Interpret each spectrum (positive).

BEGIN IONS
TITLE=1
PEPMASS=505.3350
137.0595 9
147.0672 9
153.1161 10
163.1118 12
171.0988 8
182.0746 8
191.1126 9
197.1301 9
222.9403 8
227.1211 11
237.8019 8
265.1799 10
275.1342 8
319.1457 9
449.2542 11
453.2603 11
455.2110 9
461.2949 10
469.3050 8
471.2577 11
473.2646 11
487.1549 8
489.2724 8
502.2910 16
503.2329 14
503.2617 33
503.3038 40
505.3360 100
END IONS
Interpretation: Ion formula C24H50NaO9+; adduct and structure open. Another ion of the same compound would help confirm this. Retention 4.2 min.

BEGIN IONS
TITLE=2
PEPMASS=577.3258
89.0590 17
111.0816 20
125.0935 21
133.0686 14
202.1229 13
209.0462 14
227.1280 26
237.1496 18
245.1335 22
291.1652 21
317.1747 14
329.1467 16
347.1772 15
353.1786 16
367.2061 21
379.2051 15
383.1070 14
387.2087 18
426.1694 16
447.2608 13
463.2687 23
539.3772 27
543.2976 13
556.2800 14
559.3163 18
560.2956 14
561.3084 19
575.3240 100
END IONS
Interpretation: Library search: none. Formula: undetermined. Losses from the precursor: H2O to 559.3163. Retention 4.3 min.

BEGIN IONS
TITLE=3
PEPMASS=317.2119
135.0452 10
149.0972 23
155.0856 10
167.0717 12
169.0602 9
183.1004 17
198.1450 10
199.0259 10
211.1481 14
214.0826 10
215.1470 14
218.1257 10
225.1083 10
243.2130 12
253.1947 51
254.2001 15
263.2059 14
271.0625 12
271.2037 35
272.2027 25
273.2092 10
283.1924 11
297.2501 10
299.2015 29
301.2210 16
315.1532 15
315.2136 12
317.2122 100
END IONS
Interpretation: C20H29O3+; most likely C20H28O3 as [M+H]+. No structure assigned. Retention 4.3 min.

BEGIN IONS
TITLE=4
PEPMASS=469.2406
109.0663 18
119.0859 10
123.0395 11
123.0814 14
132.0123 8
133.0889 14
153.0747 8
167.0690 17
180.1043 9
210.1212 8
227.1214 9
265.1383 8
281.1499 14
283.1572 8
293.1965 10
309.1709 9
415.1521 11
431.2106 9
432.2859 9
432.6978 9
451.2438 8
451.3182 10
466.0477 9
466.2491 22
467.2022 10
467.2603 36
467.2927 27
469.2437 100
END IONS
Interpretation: Best ion formula, uncertain: C22H38NaO9+. Another ion of the same compound would help confirm this. Retention 4.4 min.

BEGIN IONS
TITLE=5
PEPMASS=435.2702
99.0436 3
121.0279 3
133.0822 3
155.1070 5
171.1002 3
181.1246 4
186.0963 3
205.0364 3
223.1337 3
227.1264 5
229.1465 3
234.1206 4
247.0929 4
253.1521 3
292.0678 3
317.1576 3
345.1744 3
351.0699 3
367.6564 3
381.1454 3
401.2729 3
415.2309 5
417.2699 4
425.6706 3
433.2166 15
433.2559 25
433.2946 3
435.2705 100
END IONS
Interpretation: Best ion formula, uncertain: C23H40NaO6+. A better scan would help confirm this. Retention 4.4 min.

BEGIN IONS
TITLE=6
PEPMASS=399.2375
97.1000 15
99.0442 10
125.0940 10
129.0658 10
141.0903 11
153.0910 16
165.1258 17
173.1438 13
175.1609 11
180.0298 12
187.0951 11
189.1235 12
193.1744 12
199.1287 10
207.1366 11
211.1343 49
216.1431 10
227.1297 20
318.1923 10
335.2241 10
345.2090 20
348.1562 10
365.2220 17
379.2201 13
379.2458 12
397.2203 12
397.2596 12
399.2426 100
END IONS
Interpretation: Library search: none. Formula: undetermined. By mass alone: 129.0658 C5H9N2O2+, 99.0442 C5H7O2+. Retention 4.4 min.

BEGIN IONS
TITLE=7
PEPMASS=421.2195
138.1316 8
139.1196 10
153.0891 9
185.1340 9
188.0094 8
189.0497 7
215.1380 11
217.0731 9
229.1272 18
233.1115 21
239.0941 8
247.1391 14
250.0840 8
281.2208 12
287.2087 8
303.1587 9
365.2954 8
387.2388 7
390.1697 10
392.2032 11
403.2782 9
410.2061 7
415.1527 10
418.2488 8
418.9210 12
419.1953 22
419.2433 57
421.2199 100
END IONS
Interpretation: Best ion formula, uncertain: C21H34NaO7+. A better scan would help confirm this. Some main peaks are unassigned, so the spectrum may be mixed. Retention 4.4 min.

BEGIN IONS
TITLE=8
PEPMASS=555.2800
89.0600 23
102.0697 9
107.0856 10 C8H11+
139.0368 9 C5H5N3O2+•
149.0958 9 C10H13O+
153.0963 8
155.1059 12
159.1189 9
165.0549 8 C9H9O3+
171.1018 9 C9H15O3+
177.1121 15
189.1600 9 C9H21N2O2+
195.1302 14
235.1495 9 C18H19+
290.2083 10 C13H28N3O4+
297.2102 10 C20H27NO+•
338.1769 12 C21H24NO3+
372.2053 11 C21H28N2O4+•
416.2384 12 C19H34N3O7+
422.2825 11
481.2663 10
505.3487 10
552.2194 15
552.3169 16
552.3504 19
553.2509 12
553.3049 23
555.2797 100 C29H39N4O7+ (precursor)
END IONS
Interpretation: Best ion formula, uncertain: C29H39N4O7+. The call may need more than this one scan. (p = 0.57). Retention 4.5 min.

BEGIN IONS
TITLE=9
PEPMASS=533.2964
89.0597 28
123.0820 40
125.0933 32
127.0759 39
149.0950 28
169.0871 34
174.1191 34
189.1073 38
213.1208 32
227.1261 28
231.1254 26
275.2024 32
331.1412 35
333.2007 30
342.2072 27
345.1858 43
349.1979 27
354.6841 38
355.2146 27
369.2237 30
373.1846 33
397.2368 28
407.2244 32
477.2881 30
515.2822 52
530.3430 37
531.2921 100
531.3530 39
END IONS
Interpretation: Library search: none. Formula: undetermined. By mass alone: 127.0759 C7H11O2+, 89.0597 C4H9O2+. Often a marker: 89.0597 (polyethylene glycol unit); isomers are possible. Retention 4.5 min.

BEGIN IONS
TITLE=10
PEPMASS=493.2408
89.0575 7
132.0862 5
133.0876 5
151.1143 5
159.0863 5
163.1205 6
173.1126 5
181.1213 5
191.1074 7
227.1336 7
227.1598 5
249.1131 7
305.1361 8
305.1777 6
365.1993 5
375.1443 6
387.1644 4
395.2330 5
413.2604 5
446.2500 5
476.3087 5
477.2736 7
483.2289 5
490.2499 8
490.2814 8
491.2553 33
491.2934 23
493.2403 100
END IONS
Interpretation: Best ion formula, uncertain: C24H38NaO9+. Another ion of the same compound would help confirm this. Retention 4.5 min.

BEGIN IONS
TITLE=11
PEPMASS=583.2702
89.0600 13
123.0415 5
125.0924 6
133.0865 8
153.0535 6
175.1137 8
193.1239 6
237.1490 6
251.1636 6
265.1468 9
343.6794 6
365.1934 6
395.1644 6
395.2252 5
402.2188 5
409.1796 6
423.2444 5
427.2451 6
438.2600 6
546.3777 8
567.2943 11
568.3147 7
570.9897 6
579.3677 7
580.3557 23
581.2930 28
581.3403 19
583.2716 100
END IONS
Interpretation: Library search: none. Formula: undetermined. By mass alone: 133.0865 C6H13O3+, 89.0600 C4H9O2+. Often a marker: 133.0865 (polyethylene glycol unit), 89.0600 (polyethylene glycol unit); isomers are possible. Retention 4.5 min.

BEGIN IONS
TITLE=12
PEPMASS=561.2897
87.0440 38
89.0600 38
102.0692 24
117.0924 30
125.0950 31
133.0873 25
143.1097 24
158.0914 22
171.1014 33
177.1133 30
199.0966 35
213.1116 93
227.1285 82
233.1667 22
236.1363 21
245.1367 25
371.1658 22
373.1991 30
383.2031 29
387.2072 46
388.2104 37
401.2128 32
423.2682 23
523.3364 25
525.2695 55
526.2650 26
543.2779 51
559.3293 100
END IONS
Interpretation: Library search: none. Formula: undetermined. Losses from the precursor: 2 H2O to 525.2695. By mass alone: 89.0600 C4H9O2+, 87.0440 C4H7O2+. Often a marker: 89.0600 (polyethylene glycol unit); isomers are possible. Retention 4.6 min.

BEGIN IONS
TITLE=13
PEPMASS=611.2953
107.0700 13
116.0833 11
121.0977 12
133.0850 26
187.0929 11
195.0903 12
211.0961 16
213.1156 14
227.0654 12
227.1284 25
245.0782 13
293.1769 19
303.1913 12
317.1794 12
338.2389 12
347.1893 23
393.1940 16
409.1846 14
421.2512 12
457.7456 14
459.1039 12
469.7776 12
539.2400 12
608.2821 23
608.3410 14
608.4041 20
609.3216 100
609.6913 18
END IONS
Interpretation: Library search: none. Formula: undetermined. By mass alone: 121.0977 C4H13N2O2+, 107.0700 C4H11O3+. Retention 4.6 min.

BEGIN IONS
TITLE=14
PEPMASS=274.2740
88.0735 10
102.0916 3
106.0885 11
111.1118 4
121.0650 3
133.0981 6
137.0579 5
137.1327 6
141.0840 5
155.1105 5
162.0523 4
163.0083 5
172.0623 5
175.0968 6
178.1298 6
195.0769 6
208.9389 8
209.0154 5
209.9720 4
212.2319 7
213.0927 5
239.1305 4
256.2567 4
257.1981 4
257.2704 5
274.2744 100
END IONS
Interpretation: Best ion formula, uncertain: C16H36NO2+. Retention 4.6 min.

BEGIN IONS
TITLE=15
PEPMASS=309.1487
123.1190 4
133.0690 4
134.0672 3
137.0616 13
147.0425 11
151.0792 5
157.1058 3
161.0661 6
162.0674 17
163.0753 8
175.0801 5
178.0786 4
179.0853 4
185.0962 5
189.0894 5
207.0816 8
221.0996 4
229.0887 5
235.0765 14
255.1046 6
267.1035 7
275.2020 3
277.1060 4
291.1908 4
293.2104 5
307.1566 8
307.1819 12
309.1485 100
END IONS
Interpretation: Best ion formula, uncertain: C20H21O3+. Retention 4.6 min.

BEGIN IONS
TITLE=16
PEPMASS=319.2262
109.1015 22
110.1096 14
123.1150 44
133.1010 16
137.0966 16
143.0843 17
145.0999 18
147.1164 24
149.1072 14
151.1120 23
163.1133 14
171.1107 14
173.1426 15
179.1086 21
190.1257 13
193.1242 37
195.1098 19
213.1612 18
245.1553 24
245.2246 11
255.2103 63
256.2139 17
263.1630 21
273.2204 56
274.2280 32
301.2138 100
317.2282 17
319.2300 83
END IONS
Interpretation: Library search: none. Formula: undetermined. Losses from the precursor: CH2O2 to 273.2204, C4H8 to 263.1630, CH2O2 + H2O to 255.2103. By mass alone: 151.1120 C10H15O+, 147.1164 C11H15+, 137.0966 C9H13O+, 133.1010 C10H13+, 109.1015 C8H13+. Retention 4.6 min.

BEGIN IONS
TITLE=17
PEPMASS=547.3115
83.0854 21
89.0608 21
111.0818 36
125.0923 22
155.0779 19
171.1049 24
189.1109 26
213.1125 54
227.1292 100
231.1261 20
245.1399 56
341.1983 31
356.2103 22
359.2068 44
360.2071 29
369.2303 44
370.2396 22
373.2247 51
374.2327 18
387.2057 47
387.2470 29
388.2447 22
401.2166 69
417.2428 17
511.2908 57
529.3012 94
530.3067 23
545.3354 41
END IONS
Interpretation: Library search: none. Formula: undetermined. Losses from the precursor: H2O to 529.3012, 2 H2O to 511.2908. By mass alone: 83.0854 C6H11+. Retention 4.6 min.

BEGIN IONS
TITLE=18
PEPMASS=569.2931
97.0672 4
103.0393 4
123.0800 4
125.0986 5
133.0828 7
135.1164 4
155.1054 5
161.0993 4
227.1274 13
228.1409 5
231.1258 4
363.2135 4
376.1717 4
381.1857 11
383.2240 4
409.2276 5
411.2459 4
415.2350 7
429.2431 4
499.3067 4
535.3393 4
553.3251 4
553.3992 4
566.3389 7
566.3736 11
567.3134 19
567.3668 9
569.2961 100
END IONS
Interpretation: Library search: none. Formula: undetermined. By mass alone: 135.1164 C10H15+, 103.0393 C4H7O3+. Retention 4.6 min.

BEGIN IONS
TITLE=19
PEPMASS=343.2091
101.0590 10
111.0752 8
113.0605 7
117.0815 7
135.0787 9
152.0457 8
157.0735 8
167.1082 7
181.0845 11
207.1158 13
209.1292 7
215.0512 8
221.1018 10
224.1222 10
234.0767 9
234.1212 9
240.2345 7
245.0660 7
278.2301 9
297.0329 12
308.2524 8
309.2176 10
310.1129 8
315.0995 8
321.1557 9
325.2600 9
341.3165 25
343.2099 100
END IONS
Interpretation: Best ion formula, uncertain: C16H32NaO6+. Another ion of the same compound would help confirm this. Retention 4.7 min.
